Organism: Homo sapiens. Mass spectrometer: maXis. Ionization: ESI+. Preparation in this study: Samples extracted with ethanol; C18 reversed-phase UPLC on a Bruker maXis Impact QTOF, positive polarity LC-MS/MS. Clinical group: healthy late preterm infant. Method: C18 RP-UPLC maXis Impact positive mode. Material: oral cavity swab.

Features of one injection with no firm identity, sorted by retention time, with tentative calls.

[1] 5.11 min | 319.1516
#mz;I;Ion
83.0824;0.072;
105.0344;0.082;C7H5O+
106.0374;0.080;
109.0635;0.118;
135.1187;0.070;C10H15+ loss of C6H9NaO5
149.0613;0.141;C9H9O2+ loss of C7H15NaO3
151.0674;0.063;
197.1162;0.142;
215.0243;0.097;
319.1518;1.000;C16H24NaO5+ (precursor)
-> Ion C16H24NaO5+, likely [M+Na]+ of C16H24O5; structure open. Likely class: Benzene and substituted derivatives. A better scan would help confirm this.
Possible structures for C16H24O5 [M+Na]+ (probability): 0.11 2-[2-(2-propoxyethoxy)ethoxy]ethyl benzoate, CCCOCCOCCOCCOC(=O)c1ccccc1 (in silico); 0.10 2-[2-(2-propan-2-yloxyethoxy)ethoxy]ethyl benzoate, CC(C)OCCOCCOCCOC(=O)c1ccccc1; 0.79 other

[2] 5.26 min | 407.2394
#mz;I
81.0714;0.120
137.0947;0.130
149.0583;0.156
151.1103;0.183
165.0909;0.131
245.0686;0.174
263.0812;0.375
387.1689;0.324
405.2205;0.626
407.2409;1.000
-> Fragments with one fitting formula: 81.0714 C6H9+.

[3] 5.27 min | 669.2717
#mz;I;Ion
169.1010;0.094;
227.1426;0.259;
353.1920;0.156;
429.1863;0.092;C22H30NaO7+
489.2080;0.174;C24H34NaO9+ loss of C6H12O6
549.2286;0.303;C26H38NaO11+ loss of C4H8O4
550.2330;0.089;
609.2506;0.610;C28H42NaO13+ loss of C2H4O2
610.2529;0.222;
669.2711;1.000;C30H46NaO15+ (precursor)
-> Ion C30H46NaO15+, likely [M+Na]+ of C30H46O15; structure open. A better scan would help confirm this.

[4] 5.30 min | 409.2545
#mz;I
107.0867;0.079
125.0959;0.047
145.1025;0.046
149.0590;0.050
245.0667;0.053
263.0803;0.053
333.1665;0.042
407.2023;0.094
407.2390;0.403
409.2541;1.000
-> Fragments with one fitting formula: 107.0867 C8H11+.

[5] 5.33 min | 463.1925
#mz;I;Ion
119.0845;0.008;
123.0810;0.011;C8H11O+
125.0947;0.008;C6H14NaO+
149.0559;0.017;
233.0786;0.040;C11H14NaO4+
347.1100;0.177;C16H20NaO7+ loss of C6H12O2
348.1110;0.030;
349.1183;0.009;
461.2477;0.040;
463.1920;1.000;C22H32NaO9+ (precursor)
-> Ion C22H32NaO9+, likely [M+Na]+ of C22H32O9; structure open.

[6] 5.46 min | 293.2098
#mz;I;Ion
79.0544;0.264;C6H7+
81.0692;0.239;C6H9+
93.0700;0.352;C7H9+
95.0491;0.322;C6H7O+ loss of C12H22O2
105.0696;0.372;C8H9+ loss of C10H20O3
107.0486;1.000;C7H7O+ loss of C11H22O2
107.0846;0.311;C8H11+ loss of C10H18O3
149.0949;0.731;
151.1109;0.658;C10H15O+ loss of C8H14O2
163.1117;0.275;C11H15O+ loss of C7H14O2
-> Ion C18H29O3+, likely [M+H]+ of C18H28O3; structure open. A better scan would help confirm this.

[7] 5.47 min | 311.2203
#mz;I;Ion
79.0541;0.135;C6H7+
93.0695;0.141;C7H9+
105.0332;0.409;C7H5O+
105.0705;0.139;C8H9+
109.1002;0.129;C8H13+
119.0484;0.133;C8H7O+ loss of C10H24O3
121.0994;0.132;
133.1002;0.138;C10H13+ loss of C8H18O4
147.0433;0.176;C9H7O2+ loss of C9H24O2
149.0592;1.000;C9H9O2+ loss of C9H22O2
-> The ion is C18H31O4+. A better scan would help confirm this.

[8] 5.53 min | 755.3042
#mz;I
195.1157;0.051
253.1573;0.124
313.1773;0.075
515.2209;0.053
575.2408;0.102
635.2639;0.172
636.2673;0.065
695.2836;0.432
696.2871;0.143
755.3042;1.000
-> Neutral losses: C2H4O2 to 695.2836, C6H12O6 to 575.2408. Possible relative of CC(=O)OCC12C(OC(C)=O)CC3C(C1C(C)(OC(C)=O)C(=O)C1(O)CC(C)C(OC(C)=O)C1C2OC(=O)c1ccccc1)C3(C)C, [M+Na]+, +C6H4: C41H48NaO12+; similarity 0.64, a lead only.

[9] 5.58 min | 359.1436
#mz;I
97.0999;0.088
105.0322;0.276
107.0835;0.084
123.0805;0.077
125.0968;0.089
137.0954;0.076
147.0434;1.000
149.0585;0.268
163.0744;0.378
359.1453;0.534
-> Fragments with one fitting formula: 97.0999 C7H13+.

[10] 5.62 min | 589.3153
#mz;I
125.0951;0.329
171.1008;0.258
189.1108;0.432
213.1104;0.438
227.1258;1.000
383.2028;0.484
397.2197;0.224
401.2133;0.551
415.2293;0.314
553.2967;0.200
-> Ion formula probably C29H49O12+. This ion alone may not settle the call.

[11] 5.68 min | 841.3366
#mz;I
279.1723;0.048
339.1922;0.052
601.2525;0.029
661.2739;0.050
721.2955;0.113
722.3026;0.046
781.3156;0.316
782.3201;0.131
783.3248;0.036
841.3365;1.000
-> Neutral losses: C2H4O2 to 781.3156, C6H12O6 to 661.2739.

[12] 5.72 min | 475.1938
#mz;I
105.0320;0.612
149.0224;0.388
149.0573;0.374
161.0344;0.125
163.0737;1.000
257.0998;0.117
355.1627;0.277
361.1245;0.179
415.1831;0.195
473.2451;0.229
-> Ion formula probably C25H31O9+. This ion alone may not settle the call. Much of the strong signal is not assigned to this ion.

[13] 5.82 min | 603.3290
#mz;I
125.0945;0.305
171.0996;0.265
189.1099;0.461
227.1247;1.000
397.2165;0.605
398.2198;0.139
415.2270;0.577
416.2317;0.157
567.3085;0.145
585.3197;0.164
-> Ion formula probably C30H49O12+. The selected precursor is its M+2 isotope peak.

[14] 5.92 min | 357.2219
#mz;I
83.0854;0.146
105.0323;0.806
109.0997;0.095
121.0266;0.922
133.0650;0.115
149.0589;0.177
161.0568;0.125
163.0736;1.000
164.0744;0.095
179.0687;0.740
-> Fragments with one fitting formula: 83.0854 C6H11+.

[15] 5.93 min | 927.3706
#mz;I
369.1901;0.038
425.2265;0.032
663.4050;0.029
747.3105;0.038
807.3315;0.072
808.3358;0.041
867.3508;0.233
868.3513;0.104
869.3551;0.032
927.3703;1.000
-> Neutral losses: C2H4O2 to 867.3508, C6H12O6 to 747.3105.
